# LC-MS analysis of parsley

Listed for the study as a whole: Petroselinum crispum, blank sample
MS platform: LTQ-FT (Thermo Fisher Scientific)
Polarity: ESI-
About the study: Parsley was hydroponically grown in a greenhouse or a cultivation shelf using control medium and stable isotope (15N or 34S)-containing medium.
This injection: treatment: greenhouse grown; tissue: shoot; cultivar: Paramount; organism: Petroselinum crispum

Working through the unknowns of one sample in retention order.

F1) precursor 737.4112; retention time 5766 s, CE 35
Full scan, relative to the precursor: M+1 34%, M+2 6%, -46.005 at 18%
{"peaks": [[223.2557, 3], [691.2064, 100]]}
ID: Best ion formula, uncertain: C39H61O13-. This ion alone may not settle the call. Much of the strong signal is not assigned to this ion.

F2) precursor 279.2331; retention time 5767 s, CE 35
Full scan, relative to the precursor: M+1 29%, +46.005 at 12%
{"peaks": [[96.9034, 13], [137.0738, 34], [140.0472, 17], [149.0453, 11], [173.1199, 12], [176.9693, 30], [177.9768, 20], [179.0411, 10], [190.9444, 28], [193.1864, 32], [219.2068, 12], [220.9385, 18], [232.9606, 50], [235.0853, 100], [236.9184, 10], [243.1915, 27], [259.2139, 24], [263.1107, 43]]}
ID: Best ion formula, uncertain: C18H31O2-. Much of the strong signal is not assigned to this ion.

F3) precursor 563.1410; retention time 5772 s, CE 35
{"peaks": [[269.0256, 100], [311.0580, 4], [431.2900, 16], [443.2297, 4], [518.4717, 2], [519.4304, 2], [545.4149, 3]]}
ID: Best ion formula, uncertain: C26H27O14-. This scan alone may not settle the call. Estimated probability 0.90. The spectrum may be mixed.

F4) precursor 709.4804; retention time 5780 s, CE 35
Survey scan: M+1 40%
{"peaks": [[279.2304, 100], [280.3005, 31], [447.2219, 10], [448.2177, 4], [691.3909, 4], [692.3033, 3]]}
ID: Best ion formula, uncertain: C40H70O8P-. This scan alone may not settle the call.

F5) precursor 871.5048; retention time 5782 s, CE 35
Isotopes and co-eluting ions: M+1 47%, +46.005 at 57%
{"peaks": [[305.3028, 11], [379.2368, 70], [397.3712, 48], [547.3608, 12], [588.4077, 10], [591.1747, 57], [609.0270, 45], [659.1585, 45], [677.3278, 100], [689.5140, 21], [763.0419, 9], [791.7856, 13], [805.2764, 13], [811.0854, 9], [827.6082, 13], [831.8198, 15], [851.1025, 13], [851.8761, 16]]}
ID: Best ion formula, uncertain: C45H75O16-. This ion alone may not settle the call. Much of the strong signal is not assigned to this ion.

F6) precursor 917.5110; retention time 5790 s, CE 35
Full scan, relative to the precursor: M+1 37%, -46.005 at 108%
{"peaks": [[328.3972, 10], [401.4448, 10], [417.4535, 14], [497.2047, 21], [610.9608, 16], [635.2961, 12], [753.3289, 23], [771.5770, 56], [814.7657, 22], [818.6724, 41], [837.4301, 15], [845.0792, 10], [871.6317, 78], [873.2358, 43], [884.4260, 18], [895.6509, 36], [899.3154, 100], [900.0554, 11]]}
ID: Best ion formula, uncertain: C46H77O18-. Much of the strong signal is not assigned to this ion.

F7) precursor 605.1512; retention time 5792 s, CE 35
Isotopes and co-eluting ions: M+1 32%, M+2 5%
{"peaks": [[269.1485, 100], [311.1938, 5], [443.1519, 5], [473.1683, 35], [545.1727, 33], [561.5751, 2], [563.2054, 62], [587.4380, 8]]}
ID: Best ion formula, uncertain: C28H29O15-. This scan alone may not settle the call. Much of the strong signal is not assigned to this ion.

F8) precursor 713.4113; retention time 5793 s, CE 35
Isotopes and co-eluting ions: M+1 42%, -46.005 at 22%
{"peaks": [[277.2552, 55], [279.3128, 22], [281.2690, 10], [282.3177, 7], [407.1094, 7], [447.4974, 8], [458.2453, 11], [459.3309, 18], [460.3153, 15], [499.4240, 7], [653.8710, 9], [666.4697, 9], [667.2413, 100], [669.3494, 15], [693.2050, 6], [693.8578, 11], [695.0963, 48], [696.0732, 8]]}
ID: Best ion formula, uncertain: C37H61O13-. This scan alone may not settle the call. Much of the strong signal is not assigned to this ion.

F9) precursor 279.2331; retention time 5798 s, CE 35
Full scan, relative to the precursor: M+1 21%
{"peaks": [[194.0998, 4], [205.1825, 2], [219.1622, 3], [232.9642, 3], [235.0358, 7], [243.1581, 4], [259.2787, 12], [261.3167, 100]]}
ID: Best ion formula, uncertain: C18H31O2-. Much of the strong signal is not assigned to this ion.

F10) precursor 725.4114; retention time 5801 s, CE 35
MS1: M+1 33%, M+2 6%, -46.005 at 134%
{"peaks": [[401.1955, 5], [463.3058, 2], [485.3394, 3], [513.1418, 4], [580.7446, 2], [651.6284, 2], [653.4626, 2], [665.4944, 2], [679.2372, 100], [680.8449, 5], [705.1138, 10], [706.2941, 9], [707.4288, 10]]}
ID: Best ion formula, uncertain: C38H61O13-. Much of the strong signal is not assigned to this ion.

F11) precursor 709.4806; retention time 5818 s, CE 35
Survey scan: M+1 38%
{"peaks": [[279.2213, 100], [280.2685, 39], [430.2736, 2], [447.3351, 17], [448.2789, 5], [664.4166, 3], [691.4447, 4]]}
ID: Best ion formula, uncertain: C40H70O8P-. This scan alone may not settle the call. Much of the strong signal is not assigned to this ion.

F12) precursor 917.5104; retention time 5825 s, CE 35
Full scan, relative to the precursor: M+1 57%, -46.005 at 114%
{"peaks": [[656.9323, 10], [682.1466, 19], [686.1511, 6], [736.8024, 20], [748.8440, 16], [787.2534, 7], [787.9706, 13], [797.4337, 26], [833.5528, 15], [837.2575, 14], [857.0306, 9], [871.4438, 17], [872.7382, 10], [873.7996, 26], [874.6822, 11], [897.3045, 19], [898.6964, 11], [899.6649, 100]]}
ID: Best ion formula, uncertain: C46H77O18-. Much of the strong signal is not assigned to this ion.

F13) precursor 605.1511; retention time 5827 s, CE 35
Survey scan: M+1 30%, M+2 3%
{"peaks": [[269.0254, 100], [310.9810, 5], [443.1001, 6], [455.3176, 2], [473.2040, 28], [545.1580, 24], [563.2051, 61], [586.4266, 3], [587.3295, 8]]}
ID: Best ion formula, uncertain: C28H29O15-. Much of the strong signal is not assigned to this ion.

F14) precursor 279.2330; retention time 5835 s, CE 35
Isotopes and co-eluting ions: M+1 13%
{"peaks": [[231.1295, 4], [233.0807, 3], [234.2162, 4], [235.1020, 16], [237.0605, 2], [261.2229, 100, "C18H29O-"]]}
ID: Best ion formula, uncertain: C18H31O2-. This scan alone may not settle the call. Estimated probability 0.70.

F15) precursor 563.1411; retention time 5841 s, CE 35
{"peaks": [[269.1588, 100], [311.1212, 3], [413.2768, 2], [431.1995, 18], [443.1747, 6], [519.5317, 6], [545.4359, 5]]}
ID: Composition C26H27O14-; not identified further. This scan alone may not settle the call. The spectrum may be mixed.

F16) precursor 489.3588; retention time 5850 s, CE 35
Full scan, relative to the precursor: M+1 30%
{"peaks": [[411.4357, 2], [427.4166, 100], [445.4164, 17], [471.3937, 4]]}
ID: Best ion formula, uncertain: C30H49O5-. This scan alone may not settle the call. Much of the strong signal is not assigned to this ion.

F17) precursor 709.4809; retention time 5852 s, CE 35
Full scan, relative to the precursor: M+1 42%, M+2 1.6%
{"peaks": [[279.2319, 100, "C18H31O2-"], [280.3115, 28], [447.2369, 12], [448.2875, 5], [649.7509, 3], [650.5355, 3], [691.9355, 4]]}
ID: [M-H]- of C40H71O8P; probably CCCCCC=CCC=CCCCCCCCC(=O)OCC(COP(=O)(O)OC)OC(=O)CCCCCCCC=CCC=CCCCCC or a near isomer. Estimated probability 0.86.

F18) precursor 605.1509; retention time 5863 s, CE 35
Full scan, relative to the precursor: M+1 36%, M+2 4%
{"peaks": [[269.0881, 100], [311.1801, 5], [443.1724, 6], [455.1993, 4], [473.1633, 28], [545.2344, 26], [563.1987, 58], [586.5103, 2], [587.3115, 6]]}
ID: Best ion formula, uncertain: C28H29O15-. This scan alone may not settle the call. Much of the strong signal is not assigned to this ion.

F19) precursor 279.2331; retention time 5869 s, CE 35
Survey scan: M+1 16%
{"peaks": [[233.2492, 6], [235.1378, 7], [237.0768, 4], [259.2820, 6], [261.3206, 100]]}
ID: Best ion formula, uncertain: C18H31O2-. Much of the strong signal is not assigned to this ion.

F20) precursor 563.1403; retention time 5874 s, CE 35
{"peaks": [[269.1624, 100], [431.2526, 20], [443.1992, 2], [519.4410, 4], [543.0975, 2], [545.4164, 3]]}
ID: Composition C26H27O14-; not identified further. This scan alone may not settle the call. The spectrum may be mixed.

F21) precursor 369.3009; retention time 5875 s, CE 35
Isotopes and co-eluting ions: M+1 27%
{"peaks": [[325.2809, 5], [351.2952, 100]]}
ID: Composition C22H41O4-; not identified further.

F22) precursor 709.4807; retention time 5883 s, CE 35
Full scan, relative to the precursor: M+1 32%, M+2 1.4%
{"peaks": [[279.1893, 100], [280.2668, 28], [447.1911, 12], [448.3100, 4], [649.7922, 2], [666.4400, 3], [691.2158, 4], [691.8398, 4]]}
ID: C40H70O8P-; most likely C40H71O8P as [M-H]-. No structure assigned. Class: Glycerophospholipids. This scan alone may not settle the call. Estimated probability 0.90.

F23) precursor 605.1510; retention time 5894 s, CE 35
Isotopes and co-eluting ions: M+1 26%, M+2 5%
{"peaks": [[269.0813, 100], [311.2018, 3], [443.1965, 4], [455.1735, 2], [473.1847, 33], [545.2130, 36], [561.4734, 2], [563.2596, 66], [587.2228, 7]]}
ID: Best ion formula, uncertain: C28H29O15-. This scan alone may not settle the call.

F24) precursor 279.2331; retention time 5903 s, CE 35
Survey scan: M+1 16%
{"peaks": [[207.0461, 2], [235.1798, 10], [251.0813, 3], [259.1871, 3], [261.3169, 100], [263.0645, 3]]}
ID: Best ion formula, uncertain: C18H31O2-. Much of the strong signal is not assigned to this ion.

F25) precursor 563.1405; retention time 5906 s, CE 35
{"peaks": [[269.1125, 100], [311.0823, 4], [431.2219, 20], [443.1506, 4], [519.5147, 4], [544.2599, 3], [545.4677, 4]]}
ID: Best ion formula, uncertain: C26H27O14-. This scan alone may not settle the call. Much of the strong signal is not assigned to this ion. The spectrum may be mixed.
